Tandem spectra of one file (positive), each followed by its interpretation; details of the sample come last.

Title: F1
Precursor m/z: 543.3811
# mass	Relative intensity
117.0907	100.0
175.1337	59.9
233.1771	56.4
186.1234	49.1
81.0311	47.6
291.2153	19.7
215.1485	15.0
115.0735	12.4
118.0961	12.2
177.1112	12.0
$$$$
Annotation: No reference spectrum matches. No formula scored well. It comes off at 416 s.

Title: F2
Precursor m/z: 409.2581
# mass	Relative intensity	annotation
409.2556	100.0	C23H37O6+ (precursor)
349.2353	11.4	C21H33O4+ loss of C2H4O2
407.2785	4.2
289.2161	3.9	C19H29O2+ loss of C4H8O4
81.0699	1.4	C6H9+
121.1014	1.3	C9H13+
152.1620	1.3
137.1333	1.3
291.2251	1.3
327.2454	1.3
$$$$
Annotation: Tentative composition C23H37O6+. (p = 0.88). It comes off at 408 s.

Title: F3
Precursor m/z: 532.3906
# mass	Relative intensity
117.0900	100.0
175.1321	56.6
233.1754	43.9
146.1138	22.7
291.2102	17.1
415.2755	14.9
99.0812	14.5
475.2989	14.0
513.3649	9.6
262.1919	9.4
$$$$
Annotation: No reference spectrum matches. No formula scored well. Fragments with one fitting formula: 99.0812 C6H11O+. It comes off at 415 s.

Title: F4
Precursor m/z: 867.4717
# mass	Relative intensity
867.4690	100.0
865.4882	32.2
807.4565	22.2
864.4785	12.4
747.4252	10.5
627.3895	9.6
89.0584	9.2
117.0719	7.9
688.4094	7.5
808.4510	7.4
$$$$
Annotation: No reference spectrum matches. No formula scored well. It comes off at 416 s.

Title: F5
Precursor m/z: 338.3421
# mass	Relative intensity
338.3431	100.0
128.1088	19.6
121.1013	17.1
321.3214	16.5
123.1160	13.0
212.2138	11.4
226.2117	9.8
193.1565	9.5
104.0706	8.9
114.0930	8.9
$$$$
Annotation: The ion is C22H44NO+. A better scan would help confirm this. It comes off at 459 s.

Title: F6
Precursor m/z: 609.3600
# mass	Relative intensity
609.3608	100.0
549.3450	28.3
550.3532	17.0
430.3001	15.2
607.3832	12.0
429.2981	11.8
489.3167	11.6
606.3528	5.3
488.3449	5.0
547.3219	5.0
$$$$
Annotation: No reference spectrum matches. No formula scored well. Mass differences fit C6H12O6 to 429.2981. It comes off at 417 s.

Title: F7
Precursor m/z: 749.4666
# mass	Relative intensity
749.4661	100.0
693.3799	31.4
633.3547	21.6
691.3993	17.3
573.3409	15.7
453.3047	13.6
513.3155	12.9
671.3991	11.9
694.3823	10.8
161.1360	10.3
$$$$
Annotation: Tentative composition C36H70NaO14+. This ion alone may not settle the call. It comes off at 407 s.

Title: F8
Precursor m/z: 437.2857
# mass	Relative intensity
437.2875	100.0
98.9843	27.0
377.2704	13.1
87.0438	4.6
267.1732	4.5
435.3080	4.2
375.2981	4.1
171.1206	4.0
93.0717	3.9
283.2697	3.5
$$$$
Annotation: Tentative composition C23H42NaO6+. A better scan would help confirm this. It comes off at 440 s.

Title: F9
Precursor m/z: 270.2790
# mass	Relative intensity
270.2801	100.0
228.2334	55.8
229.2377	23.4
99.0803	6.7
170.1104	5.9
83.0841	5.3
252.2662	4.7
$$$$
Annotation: The ion is C17H36NO+. A better scan would help confirm this. It comes off at 433 s.

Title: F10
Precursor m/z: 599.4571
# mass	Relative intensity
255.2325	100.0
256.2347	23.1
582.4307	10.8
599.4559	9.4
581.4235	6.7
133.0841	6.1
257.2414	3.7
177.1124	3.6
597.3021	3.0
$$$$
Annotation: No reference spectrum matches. Ranked ion formulas (unconfirmed): C40H59N2O2+, score 0.48. Mass differences fit NH3 to 582.4307. It comes off at 411 s.

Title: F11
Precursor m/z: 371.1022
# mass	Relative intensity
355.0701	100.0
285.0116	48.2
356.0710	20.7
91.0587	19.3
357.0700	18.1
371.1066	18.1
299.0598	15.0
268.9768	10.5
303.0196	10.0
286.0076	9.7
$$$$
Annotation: Reads as siloxane background ion. (p = 0.95). It comes off at 453 s.

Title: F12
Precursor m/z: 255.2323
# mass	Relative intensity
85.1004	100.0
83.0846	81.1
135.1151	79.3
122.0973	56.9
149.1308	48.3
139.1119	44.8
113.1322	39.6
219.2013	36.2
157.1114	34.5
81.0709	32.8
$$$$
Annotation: Likely formula C16H30O2 ([M+H]+, ion C16H31O2+). It comes off at 423 s.

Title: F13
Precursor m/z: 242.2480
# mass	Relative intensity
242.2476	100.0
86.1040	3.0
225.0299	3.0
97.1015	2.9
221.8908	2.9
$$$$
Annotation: Tentative composition C15H32NO+. It comes off at 454 s.

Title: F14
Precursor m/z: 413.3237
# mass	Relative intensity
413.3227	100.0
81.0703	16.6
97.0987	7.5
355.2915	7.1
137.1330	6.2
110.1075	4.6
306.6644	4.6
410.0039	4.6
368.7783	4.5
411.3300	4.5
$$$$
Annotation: Tentative composition C24H45O5+. A better scan would help confirm this. It comes off at 436 s.

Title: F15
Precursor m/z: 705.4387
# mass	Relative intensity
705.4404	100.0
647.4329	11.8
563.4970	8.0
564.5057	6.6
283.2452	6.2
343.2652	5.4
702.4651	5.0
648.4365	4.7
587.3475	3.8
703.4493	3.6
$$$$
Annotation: The ion is C34H66NaO13+. A better scan would help confirm this. It comes off at 408 s.

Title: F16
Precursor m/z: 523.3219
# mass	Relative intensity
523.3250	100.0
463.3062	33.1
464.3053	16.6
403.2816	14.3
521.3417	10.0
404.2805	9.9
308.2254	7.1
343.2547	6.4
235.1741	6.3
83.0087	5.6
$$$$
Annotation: Tentative composition C27H48NaO8+. A better scan would help confirm this. It comes off at 419 s.

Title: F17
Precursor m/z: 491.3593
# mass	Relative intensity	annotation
283.2633	100.0	C18H35O2+
284.2705	25.2
89.0602	9.8	C4H9O2+
135.1305	9.5
137.1351	8.4
99.0809	7.9	C6H11O+
407.8367	7.7
155.0165	6.6
220.1674	6.6
357.2543	6.3
$$$$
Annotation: Tentatively CCCCCCCCCCCCCCCC(=O)OCCOCCOCCOCCOCC(=O)O or a related isomer (C26H50O8, [M+H]+). A better scan would help confirm this. (p = 0.67). It comes off at 447 s.
Chance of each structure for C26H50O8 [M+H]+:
CCCCCCCCCCCCCCCC(=O)OCCOCCOCCOCCOCC(=O)O (67%)
something else (33%)

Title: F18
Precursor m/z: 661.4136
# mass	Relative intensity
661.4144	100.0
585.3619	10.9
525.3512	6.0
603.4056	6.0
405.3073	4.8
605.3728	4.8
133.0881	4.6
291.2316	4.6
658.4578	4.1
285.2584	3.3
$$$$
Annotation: The ion is C32H62NaO12+. A better scan would help confirm this. It comes off at 409 s.

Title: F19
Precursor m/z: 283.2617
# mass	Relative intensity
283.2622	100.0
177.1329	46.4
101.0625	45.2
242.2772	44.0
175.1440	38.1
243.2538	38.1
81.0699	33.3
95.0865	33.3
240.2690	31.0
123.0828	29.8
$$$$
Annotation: Tentative composition C18H35O2+. A better scan would help confirm this. Some main peaks are unassigned, so the spectrum may be mixed. It comes off at 448 s.

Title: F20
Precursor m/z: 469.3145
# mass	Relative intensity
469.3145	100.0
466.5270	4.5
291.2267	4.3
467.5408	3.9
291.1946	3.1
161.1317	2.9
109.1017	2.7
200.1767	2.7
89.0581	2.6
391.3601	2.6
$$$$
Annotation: Tentative composition C24H46NaO7+. This ion alone may not settle the call. It comes off at 448 s.

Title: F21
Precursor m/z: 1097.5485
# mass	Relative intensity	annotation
1097.5488	100.0	C53H86NaO22+ (precursor)
1095.5712	32.4
977.5050	19.4
857.4692	12.2
1037.5283	11.5	C51H82NaO20+ loss of C2H4O2
917.4845	10.4	C47H74NaO16+ loss of C6H12O6
858.4630	10.1
737.4172	8.2	C32H65O18+
1094.5375	8.1
975.5315	7.6
$$$$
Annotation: Tentative composition C53H86NaO22+. (p = 0.54). It comes off at 410 s.

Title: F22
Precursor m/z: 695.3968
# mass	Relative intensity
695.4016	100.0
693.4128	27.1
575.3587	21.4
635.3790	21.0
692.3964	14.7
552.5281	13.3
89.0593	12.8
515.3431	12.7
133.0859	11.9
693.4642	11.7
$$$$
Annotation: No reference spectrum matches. No formula scored well. Fragments with one fitting formula: 89.0593 C4H9O2+. Possible markers: 89.0593 (polyethylene glycol unit). It comes off at 413 s.

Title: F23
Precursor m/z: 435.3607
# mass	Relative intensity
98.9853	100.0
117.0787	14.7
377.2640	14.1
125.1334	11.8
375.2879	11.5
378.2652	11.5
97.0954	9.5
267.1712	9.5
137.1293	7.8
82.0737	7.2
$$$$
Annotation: Likely formula C24H51O4P ([M+H]+, ion C24H52O4P+). It comes off at 444 s.

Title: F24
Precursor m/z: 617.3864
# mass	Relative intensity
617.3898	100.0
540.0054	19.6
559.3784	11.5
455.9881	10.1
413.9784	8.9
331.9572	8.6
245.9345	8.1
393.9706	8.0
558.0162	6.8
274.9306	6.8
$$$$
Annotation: Tentative composition C30H58NaO11+. A better scan would help confirm this. It comes off at 409 s.

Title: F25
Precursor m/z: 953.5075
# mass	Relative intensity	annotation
953.5073	100.0	C47H78NaO18+ (precursor)
951.5275	26.4
893.4880	14.9
773.4462	13.1
593.3817	12.4	C35H54NaO6+
833.4703	11.7	C45H69O14+ loss of C2H9NaO4
713.4221	9.8	C39H62NaO10+
949.5137	9.0
894.4861	7.6
950.5028	6.5
$$$$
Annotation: Tentative composition C47H78NaO18+. (p = 0.78). It comes off at 419 s.

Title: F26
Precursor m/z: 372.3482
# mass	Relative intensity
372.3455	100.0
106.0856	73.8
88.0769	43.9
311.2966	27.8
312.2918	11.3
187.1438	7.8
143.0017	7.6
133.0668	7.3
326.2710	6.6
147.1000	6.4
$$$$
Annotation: The ion is C22H46NO3+. A better scan would help confirm this. It comes off at 433 s.

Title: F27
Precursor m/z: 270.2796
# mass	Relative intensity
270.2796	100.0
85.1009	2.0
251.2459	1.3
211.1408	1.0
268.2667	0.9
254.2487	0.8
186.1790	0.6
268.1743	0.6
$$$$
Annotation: Tentative composition C17H36NO+. It comes off at 455 s.

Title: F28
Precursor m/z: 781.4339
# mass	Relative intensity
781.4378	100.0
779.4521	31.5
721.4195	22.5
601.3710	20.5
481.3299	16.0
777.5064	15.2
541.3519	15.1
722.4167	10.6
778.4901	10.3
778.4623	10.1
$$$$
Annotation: Tentative composition C39H66NaO14+. It comes off at 416 s.

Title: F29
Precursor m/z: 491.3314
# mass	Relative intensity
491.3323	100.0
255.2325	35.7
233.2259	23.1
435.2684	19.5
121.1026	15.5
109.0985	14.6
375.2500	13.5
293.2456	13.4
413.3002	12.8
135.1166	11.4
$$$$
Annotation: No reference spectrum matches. No formula scored well. Mass differences fit C4H8 to 435.2684. Fragments with one fitting formula: 135.1166 C10H15+. It comes off at 412 s.

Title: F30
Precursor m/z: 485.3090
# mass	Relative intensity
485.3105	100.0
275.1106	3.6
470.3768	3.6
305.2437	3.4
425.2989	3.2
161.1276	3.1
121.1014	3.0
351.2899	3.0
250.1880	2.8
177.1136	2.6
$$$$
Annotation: Tentative composition C24H46NaO8+. A better scan would help confirm this. It comes off at 412 s.

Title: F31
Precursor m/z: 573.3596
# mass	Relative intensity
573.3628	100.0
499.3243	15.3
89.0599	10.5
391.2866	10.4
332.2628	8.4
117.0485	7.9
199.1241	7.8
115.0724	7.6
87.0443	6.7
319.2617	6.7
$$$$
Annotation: The ion is C28H54NaO10+. A better scan would help confirm this. It comes off at 411 s.

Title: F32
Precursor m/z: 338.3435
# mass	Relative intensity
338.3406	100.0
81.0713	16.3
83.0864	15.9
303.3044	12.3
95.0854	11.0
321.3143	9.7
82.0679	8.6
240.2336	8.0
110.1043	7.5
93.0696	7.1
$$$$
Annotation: The ion is C22H44NO+. A better scan would help confirm this. It comes off at 422 s.

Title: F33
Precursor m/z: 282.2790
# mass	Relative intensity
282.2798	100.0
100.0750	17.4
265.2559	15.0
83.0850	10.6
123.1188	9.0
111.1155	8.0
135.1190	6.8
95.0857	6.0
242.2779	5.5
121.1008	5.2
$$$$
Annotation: The ion is C18H36NO+. It comes off at 429 s.

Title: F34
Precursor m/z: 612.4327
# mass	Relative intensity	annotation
255.2321	100.0	C16H31O2+
612.4285	33.3	C30H62NO11+ (precursor)
609.3749	28.9
610.3706	15.1
256.2375	14.9
89.0570	9.7
165.0938	9.5
80.0535	8.3
549.3310	7.8
131.0692	7.7	C6H11O3+
$$$$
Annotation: Likely formula C30H58O11 ([M+NH4]+, ion C30H62NO11+). A better scan would help confirm this. (p = 0.73). It comes off at 410 s.
Chance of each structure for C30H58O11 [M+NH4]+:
CCCCCCCCCCCCCC(=O)OCCOCCOCCOCCOCCOCCOCCOCC(=O)O (in silico) (14%)
something else (86%)

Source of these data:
Species: Homo sapiens
Mass spectrometer: maXis impact HD
Run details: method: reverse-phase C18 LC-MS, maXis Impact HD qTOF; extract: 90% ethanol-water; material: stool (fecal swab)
Study: American Gut Phase 1 - Metabolomics
Keywords: human, stool, fecal, metabolome
Accession: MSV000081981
